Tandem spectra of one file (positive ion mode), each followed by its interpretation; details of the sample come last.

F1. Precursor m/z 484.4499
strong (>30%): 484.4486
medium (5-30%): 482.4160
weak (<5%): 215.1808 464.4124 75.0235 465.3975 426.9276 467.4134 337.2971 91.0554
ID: Unassigned. RT = 12.0 min

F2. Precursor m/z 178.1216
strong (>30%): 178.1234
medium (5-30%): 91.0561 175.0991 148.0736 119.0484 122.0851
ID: Ion formula probably C11H16NO+. A better scan would help confirm this. RT = 10.1 min

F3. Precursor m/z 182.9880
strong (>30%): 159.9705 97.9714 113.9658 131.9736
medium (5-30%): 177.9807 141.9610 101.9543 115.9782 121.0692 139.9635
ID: Likely inorganic or metal-containing ion. RT = 13.0 min

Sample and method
Source: Homo sapiens
Instrument: maXis
Preparation in this study: Fecal swab heads extracted with 90% ethanol-water, sonicated, dried and resuspended; reverse-phase C18 UHPLC on Bruker Impact HD qTOF, positive ESI, data-dependent MS/MS.
Extract: 90% ethanol-water
Material: feces (swab extract)
Data set: AMG Veg 500 09222016
Keywords: fecal, American Gut, plant eaters
